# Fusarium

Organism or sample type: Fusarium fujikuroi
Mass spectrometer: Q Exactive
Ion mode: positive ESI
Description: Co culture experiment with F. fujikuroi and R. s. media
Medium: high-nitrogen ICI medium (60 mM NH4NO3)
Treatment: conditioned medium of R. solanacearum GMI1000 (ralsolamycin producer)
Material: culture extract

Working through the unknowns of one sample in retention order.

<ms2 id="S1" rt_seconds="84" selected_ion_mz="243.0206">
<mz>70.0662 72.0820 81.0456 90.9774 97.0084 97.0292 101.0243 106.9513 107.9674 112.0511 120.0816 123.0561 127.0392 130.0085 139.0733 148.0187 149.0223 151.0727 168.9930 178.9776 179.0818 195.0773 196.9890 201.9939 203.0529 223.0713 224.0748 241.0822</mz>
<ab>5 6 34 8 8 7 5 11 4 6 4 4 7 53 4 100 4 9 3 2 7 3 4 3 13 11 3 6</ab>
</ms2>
Small ions: 112.0511 C4H6N3O+, 81.0456 C4H5N2+.

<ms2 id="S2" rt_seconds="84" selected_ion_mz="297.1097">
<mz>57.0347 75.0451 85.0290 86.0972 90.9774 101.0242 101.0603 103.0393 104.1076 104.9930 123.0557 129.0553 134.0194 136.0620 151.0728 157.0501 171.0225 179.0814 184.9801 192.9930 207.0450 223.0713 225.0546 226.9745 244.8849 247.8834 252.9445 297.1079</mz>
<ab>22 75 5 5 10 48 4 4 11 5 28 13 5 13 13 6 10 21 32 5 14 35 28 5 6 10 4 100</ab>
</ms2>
Small ions: 157.0501 C7H9O4+, 136.0620 C5H6N5+, 129.0553 C6H9O3+, 123.0557 C6H7N2O+, 104.1076 C5H14NO+, 103.0393 C4H7O3+, 101.0603 C5H9O2+, 101.0242 C4H5O3+, 86.0972 C5H12N+, 85.0290 C4H5O2+. Possible markers: 136.0620 (protonated adenine), 104.1076 (choline).

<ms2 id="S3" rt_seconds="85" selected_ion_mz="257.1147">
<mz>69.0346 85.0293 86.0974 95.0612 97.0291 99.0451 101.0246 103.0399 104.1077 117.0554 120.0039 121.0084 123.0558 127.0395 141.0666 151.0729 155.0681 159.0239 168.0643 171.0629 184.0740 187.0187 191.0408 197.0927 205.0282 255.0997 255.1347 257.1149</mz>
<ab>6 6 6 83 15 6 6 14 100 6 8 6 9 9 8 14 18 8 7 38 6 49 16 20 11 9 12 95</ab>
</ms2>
Mass differences fit C6H10O5 to 95.0612. Small ions: 141.0666 C6H9N2O2+, 127.0395 C6H7O3+, 123.0558 C6H7N2O+, 117.0554 C5H9O3+, 104.1077 C5H14NO+, 103.0399 C4H7O3+, 99.0451 C5H7O2+, 97.0291 C5H5O2+, 95.0612 C5H7N2+, 86.0974 C5H12N+, 85.0293 C4H5O2+. Possible markers: 104.1077 (choline).

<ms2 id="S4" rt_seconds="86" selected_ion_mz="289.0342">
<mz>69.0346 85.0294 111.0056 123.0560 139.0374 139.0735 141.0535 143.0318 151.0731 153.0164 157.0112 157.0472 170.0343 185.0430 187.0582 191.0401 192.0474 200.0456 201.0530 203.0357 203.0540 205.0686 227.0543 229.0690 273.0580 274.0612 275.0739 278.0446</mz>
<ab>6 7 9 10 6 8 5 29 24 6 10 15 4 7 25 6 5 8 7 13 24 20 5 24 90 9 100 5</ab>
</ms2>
Mass differences fit C3H2O3 to 203.0357. Small ions: 123.0560 C6H7N2O+, 85.0294 C4H5O2+.

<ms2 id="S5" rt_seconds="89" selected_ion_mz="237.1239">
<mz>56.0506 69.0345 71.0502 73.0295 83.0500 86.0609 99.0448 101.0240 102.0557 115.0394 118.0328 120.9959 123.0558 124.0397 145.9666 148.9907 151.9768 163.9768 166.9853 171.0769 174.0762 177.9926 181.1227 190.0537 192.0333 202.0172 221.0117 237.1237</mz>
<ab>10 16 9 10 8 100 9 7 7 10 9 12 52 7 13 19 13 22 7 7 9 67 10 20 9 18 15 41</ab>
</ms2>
Small ions: 171.0769 C7H11N2O3+, 124.0397 C6H6NO2+, 123.0558 C6H7N2O+, 115.0394 C5H7O3+, 102.0557 C4H8NO2+, 101.0240 C4H5O3+, 99.0448 C5H7O2+, 86.0609 C4H8NO+, 83.0500 C5H7O+.

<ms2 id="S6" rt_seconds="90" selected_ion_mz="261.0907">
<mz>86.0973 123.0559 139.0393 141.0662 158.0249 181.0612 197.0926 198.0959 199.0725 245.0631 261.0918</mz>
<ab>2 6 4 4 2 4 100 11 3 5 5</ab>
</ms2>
Tentative composition C10H17N2O4S+. Estimated probability 0.59.
Peaks: 123.0559 C6H7N2O+; 181.0612 C8H9N2O3+ (C2H8OS lost); 197.0926 C9H13N2O3+ (CH4OS lost); 261.0918 C10H17N2O4S+ precursor

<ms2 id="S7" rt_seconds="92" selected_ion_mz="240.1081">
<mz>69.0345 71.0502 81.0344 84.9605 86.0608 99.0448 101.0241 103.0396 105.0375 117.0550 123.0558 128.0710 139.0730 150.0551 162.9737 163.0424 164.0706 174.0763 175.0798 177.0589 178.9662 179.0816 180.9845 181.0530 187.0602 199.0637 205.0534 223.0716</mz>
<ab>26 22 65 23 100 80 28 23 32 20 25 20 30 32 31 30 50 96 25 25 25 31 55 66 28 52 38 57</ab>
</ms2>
Composition C8H18NO7+; not identified further. A better scan would help confirm this. Much of the strong signal is not assigned to this ion.

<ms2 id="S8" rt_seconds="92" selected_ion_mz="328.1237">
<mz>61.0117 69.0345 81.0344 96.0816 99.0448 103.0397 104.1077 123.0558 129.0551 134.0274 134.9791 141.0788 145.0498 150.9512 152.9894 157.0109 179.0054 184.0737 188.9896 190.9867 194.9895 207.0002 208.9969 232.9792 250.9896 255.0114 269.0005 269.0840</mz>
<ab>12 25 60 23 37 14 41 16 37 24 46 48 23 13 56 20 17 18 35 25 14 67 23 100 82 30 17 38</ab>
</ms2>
Small ions: 129.0551 C6H9O3+, 123.0558 C6H7N2O+, 104.1077 C5H14NO+, 103.0397 C4H7O3+, 99.0448 C5H7O2+, 96.0816 C6H10N+, 81.0344 C5H5O+. Possible markers: 104.1077 (choline).

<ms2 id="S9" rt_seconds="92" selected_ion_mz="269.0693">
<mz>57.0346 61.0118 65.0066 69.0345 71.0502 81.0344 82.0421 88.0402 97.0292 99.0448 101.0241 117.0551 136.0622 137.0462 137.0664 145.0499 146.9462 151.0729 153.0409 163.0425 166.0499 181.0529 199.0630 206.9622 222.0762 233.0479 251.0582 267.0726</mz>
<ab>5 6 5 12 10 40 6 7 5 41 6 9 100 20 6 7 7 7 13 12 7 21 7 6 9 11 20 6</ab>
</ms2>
Small ions: 137.0462 C5H5N4O+, 117.0551 C5H9O3+, 101.0241 C4H5O3+, 99.0448 C5H7O2+, 97.0292 C5H5O2+, 88.0402 C3H6NO2+, 81.0344 C5H5O+.

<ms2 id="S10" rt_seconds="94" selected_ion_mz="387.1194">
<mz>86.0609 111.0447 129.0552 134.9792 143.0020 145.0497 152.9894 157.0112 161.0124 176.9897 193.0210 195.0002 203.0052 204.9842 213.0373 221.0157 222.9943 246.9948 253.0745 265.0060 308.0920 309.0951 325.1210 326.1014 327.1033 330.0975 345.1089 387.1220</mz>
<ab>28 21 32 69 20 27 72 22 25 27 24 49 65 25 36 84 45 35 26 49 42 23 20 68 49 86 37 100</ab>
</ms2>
Small ions: 129.0552 C6H9O3+, 111.0447 C6H7O2+, 86.0609 C4H8NO+.

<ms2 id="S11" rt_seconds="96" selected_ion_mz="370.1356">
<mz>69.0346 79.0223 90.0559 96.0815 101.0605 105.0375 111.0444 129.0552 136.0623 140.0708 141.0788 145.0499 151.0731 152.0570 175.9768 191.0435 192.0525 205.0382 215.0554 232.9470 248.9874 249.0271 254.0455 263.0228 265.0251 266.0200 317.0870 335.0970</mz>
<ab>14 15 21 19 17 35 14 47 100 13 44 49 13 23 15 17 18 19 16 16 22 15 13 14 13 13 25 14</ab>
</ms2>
Small ions: 136.0623 C5H6N5+, 129.0552 C6H9O3+, 111.0444 C6H7O2+, 101.0605 C5H9O2+, 96.0815 C6H10N+, 90.0559 C3H8NO2+. Possible markers: 136.0623 (protonated adenine). Ranked ion formulas (unconfirmed): C14H20N5O7+ (69% of fragment height).

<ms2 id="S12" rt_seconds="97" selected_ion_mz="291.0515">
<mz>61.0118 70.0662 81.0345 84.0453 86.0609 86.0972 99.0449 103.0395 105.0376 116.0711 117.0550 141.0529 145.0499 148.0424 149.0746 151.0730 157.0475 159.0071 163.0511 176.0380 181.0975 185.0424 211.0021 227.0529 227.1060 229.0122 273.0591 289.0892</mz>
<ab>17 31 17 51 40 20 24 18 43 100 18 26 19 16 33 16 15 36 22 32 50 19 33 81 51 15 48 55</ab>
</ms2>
Small ions: 116.0711 C5H10NO2+, 103.0395 C4H7O3+, 86.0972 C5H12N+, 86.0609 C4H8NO+, 84.0453 C4H6NO+. Possible markers: 86.0972 (leucine or isoleucine immonium), 84.0453 (glutamate or glutamine fragment).

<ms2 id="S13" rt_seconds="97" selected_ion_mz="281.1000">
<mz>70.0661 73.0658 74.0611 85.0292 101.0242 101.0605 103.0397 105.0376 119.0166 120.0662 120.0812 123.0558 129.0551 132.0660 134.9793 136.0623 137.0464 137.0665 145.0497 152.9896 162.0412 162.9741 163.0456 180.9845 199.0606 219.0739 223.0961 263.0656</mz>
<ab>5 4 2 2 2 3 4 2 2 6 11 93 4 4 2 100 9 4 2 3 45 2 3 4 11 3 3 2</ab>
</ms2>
[M+H]+ of C10H12N6O4; a weak lead is 3-hydroxy-2-(7H-purin-6-ylcarbamoylamino)butanoic acid, CC(O)C(NC(=O)Nc1ncnc2nc[nH]c12)C(=O)O or something close to it. Estimated probability 0.50.
Peaks: 70.0661 C4H8N+; 103.0397 C4H7O3+; 120.0662 C4H10NO3+; 123.0558 C6H7N2O+; 129.0551 C6H9O3+; 136.0623 C5H6N5+; 137.0464 C5H5N4O+; 162.0412 C6H4N5O+
Possible structures for C10H12N6O4 [M+H]+ (probability): 0.26 3-hydroxy-2-(7H-purin-6-ylcarbamoylamino)butanoic acid, CC(O)C(NC(=O)Nc1ncnc2nc[nH]c12)C(=O)O; 0.74 other

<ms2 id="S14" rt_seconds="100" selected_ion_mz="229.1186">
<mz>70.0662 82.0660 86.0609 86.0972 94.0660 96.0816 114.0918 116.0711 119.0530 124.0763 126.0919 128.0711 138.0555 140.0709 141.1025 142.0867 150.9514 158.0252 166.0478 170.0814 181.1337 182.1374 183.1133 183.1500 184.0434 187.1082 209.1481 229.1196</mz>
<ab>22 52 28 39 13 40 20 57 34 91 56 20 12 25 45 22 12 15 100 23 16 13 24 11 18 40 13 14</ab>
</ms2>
Tentative composition C10H17N2O4+. Estimated probability 0.74.
Peaks: 70.0662 C4H8N+; 82.0660 C5H8N+; 86.0609 C4H8NO+; 86.0972 C5H12N+; 94.0660 C6H8N+; 96.0816 C6H10N+; 114.0918 C6H12NO+; 116.0711 C5H10NO2+; 124.0763 C7H10NO+; 126.0919 C7H12NO+; 128.0711 C6H10NO2+; 138.0555 C7H8NO2+ (C3H9NO2 lost); 140.0709 C7H10NO2+ (C3H7NO2 lost); 141.1025 C7H13N2O+ (C3H4O3 lost); 142.0867 C7H12NO2+ (C3H5NO2 lost); 170.0814 C8H12NO3+ (C2H5NO lost); 183.1133 C9H15N2O2+ (CH2O2 lost); 187.1082 C8H15N2O3+ (C2H2O lost); 229.1196 C10H17N2O4+ precursor

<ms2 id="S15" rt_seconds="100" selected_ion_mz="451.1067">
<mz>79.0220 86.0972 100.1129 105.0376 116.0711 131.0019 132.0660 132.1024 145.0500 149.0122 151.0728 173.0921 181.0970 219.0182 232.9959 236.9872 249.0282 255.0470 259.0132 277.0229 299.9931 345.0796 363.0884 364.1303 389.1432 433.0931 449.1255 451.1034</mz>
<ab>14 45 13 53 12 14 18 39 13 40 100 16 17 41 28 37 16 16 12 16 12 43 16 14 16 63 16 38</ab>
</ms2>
Small ions: 173.0921 C7H13N2O3+, 132.1024 C6H14NO2+, 132.0660 C5H10NO3+, 116.0711 C5H10NO2+, 100.1129 C6H14N+, 86.0972 C5H12N+. Possible markers: 86.0972 (leucine or isoleucine immonium).
